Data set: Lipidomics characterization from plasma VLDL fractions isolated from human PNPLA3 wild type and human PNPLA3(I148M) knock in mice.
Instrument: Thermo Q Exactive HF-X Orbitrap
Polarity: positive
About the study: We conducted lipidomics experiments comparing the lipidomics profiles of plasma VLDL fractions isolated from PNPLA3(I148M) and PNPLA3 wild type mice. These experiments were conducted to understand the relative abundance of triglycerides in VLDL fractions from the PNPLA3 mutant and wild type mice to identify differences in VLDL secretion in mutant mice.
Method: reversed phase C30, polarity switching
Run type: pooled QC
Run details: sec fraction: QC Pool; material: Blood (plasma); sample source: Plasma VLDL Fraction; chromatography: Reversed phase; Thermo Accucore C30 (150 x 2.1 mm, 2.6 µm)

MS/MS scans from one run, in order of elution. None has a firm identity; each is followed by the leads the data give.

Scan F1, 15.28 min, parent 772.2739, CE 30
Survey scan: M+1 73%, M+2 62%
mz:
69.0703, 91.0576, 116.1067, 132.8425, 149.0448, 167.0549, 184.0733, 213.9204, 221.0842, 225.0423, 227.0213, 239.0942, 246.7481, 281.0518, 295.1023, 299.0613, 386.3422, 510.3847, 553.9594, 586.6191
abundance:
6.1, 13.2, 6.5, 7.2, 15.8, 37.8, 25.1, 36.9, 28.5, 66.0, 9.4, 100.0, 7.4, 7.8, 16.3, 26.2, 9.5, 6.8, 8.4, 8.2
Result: Likely siloxane background ion.

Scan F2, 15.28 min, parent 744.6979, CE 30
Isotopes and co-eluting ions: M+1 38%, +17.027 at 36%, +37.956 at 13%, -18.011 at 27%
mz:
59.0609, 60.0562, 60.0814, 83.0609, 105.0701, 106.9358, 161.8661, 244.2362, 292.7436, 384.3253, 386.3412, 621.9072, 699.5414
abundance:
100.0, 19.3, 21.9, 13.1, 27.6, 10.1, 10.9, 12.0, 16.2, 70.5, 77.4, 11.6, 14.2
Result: Small ions: 105.0701 C8H9+, 83.0609 C4H7N2+, 59.0609 C2H7N2+. Formula candidates: C47H90N3O3+ (score 0.17, explains 61%).

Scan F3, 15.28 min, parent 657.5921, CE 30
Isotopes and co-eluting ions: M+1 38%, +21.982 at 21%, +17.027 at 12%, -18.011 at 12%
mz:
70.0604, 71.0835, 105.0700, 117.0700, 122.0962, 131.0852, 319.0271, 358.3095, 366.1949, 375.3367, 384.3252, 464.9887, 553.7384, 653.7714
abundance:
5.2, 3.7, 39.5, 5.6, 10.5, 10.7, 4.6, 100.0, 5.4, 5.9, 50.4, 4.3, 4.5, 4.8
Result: Ion formula probably C42H77N2O3+.

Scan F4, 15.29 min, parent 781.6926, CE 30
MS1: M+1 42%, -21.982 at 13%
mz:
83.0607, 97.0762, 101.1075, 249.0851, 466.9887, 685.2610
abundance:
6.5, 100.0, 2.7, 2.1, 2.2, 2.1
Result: Small ions: 97.0762 C5H9N2+, 83.0607 C4H7N2+.

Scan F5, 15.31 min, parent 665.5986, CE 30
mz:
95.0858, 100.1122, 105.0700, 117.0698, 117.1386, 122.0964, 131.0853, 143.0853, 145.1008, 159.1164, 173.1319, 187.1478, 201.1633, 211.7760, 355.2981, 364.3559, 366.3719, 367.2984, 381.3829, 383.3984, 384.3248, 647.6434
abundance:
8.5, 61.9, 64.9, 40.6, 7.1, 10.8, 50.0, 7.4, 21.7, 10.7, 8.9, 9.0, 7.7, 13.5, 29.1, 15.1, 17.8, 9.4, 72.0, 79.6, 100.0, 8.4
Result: Small ions: 143.0853 C11H11+, 131.0853 C10H11+, 122.0964 C8H12N+, 117.1386 C6H17N2+, 117.0698 C9H9+, 105.0700 C8H9+, 100.1122 C6H14N+, 95.0858 C7H11+. The spectrum may be mixed.

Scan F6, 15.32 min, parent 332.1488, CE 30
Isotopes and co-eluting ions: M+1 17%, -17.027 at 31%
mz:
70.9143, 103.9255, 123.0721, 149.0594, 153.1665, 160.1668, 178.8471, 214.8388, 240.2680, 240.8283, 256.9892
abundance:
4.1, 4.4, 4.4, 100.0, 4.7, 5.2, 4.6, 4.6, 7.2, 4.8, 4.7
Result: Ion formula probably C18H22NO5+.
Assigned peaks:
- 149.0594 C9H9O2+

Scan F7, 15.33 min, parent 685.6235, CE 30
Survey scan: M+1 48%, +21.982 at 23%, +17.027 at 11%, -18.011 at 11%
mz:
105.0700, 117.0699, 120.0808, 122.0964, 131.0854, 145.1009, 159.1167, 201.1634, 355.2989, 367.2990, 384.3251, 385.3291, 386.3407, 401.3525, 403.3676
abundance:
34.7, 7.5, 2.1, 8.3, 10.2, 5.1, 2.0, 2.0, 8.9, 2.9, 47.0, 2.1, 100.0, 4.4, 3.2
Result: Ion formula probably C44H81N2O3+.

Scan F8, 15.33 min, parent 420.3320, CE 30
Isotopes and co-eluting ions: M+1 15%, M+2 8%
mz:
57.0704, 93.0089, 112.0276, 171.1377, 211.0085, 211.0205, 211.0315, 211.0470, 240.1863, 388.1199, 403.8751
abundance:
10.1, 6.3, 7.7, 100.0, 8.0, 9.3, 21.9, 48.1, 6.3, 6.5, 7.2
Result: Likely Triethylene glycol bis(2-ethylhexanoate), CCCCC(CC)C(=O)OCCOCCOCCOC(=O)C(CC)CCCC or a close isomer (C22H42O6, [M+NH4]+).
Possible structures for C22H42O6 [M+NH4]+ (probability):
- Triethylene glycol bis(2-ethylhexanoate), CCCCC(CC)C(=O)OCCOCCOCCOC(=O)C(CC)CCCC: 0.25
- 2-[2-(2-octanoyloxyethoxy)ethoxy]ethyl octanoate, CCCCCCCC(=O)OCCOCCOCCOC(=O)CCCCCCC: 0.03
- CCCC(CCC)C(=O)OCCOCCOCCOC(=O)C(CCC)CCC (in silico): 0.03
- none of these: 0.69
Assigned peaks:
- 57.0704 C4H9+
- 171.1377 C10H19O2+

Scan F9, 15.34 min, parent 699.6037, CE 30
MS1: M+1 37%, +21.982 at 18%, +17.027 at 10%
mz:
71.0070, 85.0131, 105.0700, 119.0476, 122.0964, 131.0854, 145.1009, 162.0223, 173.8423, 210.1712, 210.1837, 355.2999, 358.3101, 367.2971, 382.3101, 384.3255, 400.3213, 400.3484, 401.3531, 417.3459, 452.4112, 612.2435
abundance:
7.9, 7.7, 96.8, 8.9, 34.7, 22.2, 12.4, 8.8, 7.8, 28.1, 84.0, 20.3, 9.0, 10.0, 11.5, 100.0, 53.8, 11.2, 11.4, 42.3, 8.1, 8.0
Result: Ion formula probably C44H79N2O4+.
Possible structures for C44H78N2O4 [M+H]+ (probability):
- CCCCCCC(O)CC=CCCCCCCCC(=O)NCc1cccc(CNC(=O)CCCCCCCCCCC(O)CCCCCC)c1 (in silico): 0.15
- none of these: 0.85
Assigned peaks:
- 105.0700 C8H9+
- 122.0964 C8H12N+
- 131.0854 C10H11+
- 145.1009 C11H13+
- 355.2999 C25H39O+
- 358.3101 C24H40NO+
- 382.3101 C26H40NO+
- 384.3255 C26H42NO+
- 400.3213 C26H42NO2+
- 401.3531 C26H45N2O+
- 452.4112 C28H54NO3+

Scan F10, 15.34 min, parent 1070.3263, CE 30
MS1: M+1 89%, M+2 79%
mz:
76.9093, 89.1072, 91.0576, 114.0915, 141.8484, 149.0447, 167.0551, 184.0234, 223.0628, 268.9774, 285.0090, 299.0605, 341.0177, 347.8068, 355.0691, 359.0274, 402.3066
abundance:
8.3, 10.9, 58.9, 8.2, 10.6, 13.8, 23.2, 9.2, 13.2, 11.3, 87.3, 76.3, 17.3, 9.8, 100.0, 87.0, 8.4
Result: Likely siloxane background ion.

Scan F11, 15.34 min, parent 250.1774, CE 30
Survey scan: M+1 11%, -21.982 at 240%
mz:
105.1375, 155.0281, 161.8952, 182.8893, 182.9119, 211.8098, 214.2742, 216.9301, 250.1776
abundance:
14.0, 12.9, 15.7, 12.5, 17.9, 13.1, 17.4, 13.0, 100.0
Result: Ion formula C13H25NNaO2+; adduct and structure open. This ion alone may not settle the call. Much of the strong signal is not assigned to this ion.

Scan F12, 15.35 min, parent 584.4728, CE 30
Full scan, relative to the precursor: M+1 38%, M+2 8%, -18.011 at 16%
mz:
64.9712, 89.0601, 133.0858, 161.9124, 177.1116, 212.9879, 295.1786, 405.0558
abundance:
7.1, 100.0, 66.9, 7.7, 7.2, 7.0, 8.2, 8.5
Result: [M+NH4]+ of C30H62O9; a weak lead is CCCCCCCCCCCCCCOCCOCCOCCOCCOCCOCCOCCOCCO or something close to it. Likely class: Organooxygen compounds.
Possible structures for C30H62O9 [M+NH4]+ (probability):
- CCCCCCCCCCCCCCOCCOCCOCCOCCOCCOCCOCCOCCO: 0.45
- none of these: 0.55
Assigned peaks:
- 89.0601 C4H9O2+
- 133.0858 C6H13O3+
- 177.1116 C8H17O4+

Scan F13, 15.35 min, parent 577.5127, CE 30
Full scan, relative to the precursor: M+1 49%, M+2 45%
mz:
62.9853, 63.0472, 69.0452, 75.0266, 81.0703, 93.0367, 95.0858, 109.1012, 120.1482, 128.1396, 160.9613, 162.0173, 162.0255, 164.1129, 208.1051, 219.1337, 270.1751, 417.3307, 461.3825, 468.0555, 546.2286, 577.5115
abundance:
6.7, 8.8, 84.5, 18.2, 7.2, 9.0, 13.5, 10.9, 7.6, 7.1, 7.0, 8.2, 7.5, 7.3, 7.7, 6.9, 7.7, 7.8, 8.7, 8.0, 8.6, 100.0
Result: Small ions: 109.1012 C8H13+, 95.0858 C7H11+, 81.0703 C6H9+, 69.0452 C3H5N2+.

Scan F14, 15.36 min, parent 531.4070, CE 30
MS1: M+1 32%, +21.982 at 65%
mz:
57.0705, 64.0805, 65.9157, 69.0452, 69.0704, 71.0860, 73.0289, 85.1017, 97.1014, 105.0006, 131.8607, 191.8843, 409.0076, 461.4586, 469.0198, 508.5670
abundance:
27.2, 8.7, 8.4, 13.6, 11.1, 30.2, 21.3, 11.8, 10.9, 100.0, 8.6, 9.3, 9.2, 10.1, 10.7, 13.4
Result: Likely CCCCCCCCCCCCOC(=O)CCSCCC(=O)OCCCCCCC(O)CCCCC or a close isomer (C30H58O5S, [M+H]+). Likely class: Carboxylic acids and derivatives.
Possible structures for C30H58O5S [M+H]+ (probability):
- Didodecyl 3,3'-sulphinylbispropionate, CCCCCCCCCCCCOC(=O)CC[S+]([O-])CCC(=O)OCCCCCCCCCCCC: 0.30
- CCCCCCCCCCCCOC(=O)CCSCCC(=O)OCCCCCCC(O)CCCCC: 0.05
- CCCCCCCCCCCCOC(=O)CCSCC(O)C(=O)OCCCCCCCCCCCC: 0.04
- CC(C)CCCCCCCCCOC(=O)CC[S+]([O-])CCC(=O)OCCCCCCCCCC(C)C (in silico): 0.03
- CCCCCCCCCCCCOC(=O)CCSCCC(=O)OCCCCCCCCCCCCO (in silico): 0.03
- none of these: 0.55
Assigned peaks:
- 57.0705 C4H9+
- 69.0704 C5H9+
- 71.0860 C5H11+
- 73.0289 C3H5O2+
- 85.1017 C6H13+
- 97.1014 C7H13+
- 105.0006 C3H5O2S+

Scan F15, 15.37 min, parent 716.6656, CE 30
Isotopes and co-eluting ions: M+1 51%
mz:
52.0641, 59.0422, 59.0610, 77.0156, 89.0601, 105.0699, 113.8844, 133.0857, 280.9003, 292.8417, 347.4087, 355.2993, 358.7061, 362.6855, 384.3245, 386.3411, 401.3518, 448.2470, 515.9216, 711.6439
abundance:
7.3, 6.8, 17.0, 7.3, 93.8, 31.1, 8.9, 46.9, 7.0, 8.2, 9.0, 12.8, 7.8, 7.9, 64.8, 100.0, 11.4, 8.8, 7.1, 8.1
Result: Small ions: 133.0857 C6H13O3+, 105.0699 C8H9+, 89.0601 C4H9O2+. Commonly read as 133.0857 (polyethylene glycol unit), 89.0601 (polyethylene glycol unit), though other structures fit.
